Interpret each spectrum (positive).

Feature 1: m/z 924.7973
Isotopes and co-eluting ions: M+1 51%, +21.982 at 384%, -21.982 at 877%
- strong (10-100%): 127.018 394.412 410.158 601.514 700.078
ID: Ion formula C57H107NNaO6+; adduct and structure open. This ion alone may not settle the call. RT = 1233 s CE 30.

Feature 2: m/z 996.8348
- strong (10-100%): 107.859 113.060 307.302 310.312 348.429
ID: Best ion formula, uncertain: C59H115NO8P+. RT = 1233 s CE 30.

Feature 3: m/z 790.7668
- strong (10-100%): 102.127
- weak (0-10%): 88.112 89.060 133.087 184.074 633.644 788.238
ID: By mass alone: 102.127 C6H16N+, 89.060 C4H9O2+. Formula: undetermined. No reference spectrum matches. RT = 1233 s CE 30.

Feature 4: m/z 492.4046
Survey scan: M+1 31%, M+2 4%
- strong (10-100%): 102.128 [C6H16N+]
- weak (0-10%): 88.112 [C5H14N+] 103.131
ID: Best ion formula, uncertain: C30H54NO4+. RT = 1233 s CE 30.

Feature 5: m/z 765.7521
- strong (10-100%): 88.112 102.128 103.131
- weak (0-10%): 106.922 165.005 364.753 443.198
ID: By mass alone: 102.128 C6H16N+, 88.112 C5H14N+. Formula: undetermined. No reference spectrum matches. The spectrum may be mixed. RT = 1234 s CE 30.

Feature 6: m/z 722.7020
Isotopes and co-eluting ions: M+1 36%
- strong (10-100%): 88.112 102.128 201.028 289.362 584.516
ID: Best ion formula, uncertain: C46H92NO4+. This scan alone may not settle the call. RT = 1234 s CE 30.

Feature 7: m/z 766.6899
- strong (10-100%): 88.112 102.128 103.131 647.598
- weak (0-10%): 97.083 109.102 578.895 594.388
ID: By mass alone: 102.128 C6H16N+, 88.112 C5H14N+. Formula: undetermined. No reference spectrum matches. The spectrum may be mixed. RT = 1234 s CE 30.

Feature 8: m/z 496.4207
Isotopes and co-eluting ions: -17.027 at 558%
- strong (10-100%): 62.921 65.094 78.032 88.112 89.059 102.128 133.086 169.100 [C13H13+] 283.175 [C12H27O7+]
ID: Best ion formula, uncertain: C26H58NO7+. RT = 1234 s CE 30.

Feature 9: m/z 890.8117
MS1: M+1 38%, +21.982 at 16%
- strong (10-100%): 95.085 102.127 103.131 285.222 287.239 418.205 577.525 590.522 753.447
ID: By mass alone: 102.127 C6H16N+, 95.085 C7H11+. Formula: undetermined. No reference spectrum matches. RT = 1234 s CE 30.

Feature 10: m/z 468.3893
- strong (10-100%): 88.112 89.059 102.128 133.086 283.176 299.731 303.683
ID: Best ion formula, uncertain: C24H54NO7+. RT = 1234 s CE 30.

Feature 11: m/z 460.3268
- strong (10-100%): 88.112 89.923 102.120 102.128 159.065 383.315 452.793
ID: By mass alone: 102.128 C6H16N+, 88.112 C5H14N+. Formula: undetermined. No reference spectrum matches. The spectrum may be mixed. RT = 1234 s CE 30.

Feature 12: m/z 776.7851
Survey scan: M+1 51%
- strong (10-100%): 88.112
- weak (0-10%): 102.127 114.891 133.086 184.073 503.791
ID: By mass alone: 102.127 C6H16N+, 88.112 C5H14N+. Formula: undetermined. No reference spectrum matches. RT = 1235 s CE 30.

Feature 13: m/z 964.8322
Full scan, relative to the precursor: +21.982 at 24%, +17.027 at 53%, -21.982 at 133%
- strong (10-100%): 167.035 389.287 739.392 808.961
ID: Best ion formula, uncertain: C62H110NO6+. Some main peaks are unassigned, so the spectrum may be mixed. RT = 1235 s CE 30.

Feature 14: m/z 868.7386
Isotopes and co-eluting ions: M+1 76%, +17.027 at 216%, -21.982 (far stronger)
- strong (10-100%): 91.054 [C7H7+] 93.070 [C7H9+] 95.085 [C7H11+] 97.101 [C7H13+] 107.085 [C8H11+] 109.101 [C8H13+] 121.101 [C9H13+] 123.117 [C9H15+] 131.085 [C10H11+] 133.102 [C10H13+] 135.117 [C10H15+] 231.177 250.255 325.272 [C20H37O3+] 471.256 513.338 549.488 [C35H65O4+] 555.445 575.501 [C37H67O4+] 583.470 [C38H63O4+] 603.534 [C39H71O4+] 868.732 [C55H98NO6+ precursor]
ID: Best ion formula, uncertain: C55H98NO6+. RT = 1235 s CE 30.

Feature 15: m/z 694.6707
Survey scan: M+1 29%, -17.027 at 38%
- strong (10-100%): 83.085 [C6H11+] 88.112 95.086 [C7H11+] 102.127 111.117 [C8H15+] 167.032 560.514
ID: Best ion formula, uncertain: C44H88NO4+. RT = 1235 s CE 30.

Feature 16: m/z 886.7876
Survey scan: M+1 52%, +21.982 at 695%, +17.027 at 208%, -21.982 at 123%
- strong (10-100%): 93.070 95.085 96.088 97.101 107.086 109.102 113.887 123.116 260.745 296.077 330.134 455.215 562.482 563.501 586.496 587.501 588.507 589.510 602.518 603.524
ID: Best ion formula, uncertain: C56H104NO6+. RT = 1235 s CE 30.

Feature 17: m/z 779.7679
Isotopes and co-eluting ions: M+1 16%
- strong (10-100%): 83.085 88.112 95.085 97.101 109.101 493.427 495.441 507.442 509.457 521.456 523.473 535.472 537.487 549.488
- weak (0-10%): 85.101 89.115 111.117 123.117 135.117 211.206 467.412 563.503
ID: Best ion formula, uncertain: C50H100NO4+. What was isolated is the M+1 isotope of that ion. RT = 1235 s CE 30.

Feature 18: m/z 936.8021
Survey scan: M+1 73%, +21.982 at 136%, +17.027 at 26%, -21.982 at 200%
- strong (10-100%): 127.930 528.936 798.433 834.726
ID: Ion formula C60H106NO6+; adduct and structure open. This scan alone may not settle the call. Some main peaks are unassigned, so the spectrum may be mixed. RT = 1236 s CE 30.

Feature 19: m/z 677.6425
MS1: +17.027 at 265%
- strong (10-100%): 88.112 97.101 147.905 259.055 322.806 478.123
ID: Best ion formula, uncertain: C44H85O4+. This ion alone may not settle the call. Some main peaks are unassigned, so the spectrum may be mixed. RT = 1236 s CE 30.

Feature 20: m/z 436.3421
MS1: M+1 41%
- strong (10-100%): 84.930 88.112 149.023 [C8H5O3+] 289.996
ID: Best ion formula, uncertain: C26H46NO4+. Likely class: Benzene and substituted derivatives. RT = 1236 s CE 30.

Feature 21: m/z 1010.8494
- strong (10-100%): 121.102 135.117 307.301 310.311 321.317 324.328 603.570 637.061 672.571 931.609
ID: Best ion formula, uncertain: C60H117NO8P+. This scan alone may not settle the call. RT = 1236 s CE 30.

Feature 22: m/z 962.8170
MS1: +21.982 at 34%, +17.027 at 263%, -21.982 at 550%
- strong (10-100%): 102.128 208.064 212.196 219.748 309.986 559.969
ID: Best ion formula, uncertain: C62H108NO6+. Some main peaks are unassigned, so the spectrum may be mixed. RT = 1236 s CE 30.

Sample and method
Sample origin: Caenorhabditis elegans
Acquired on: Thermo Orbitrap ID-X Tribrid
Genotype: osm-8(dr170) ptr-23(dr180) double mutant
Time: day 1 adult
Method: positive mode lipidomics, C18
Medium: NGM plates with OP50, 51 mM NaCl
Material: whole worms (day 1 adults)
Run details: sample source: C.Elegans tissue
Data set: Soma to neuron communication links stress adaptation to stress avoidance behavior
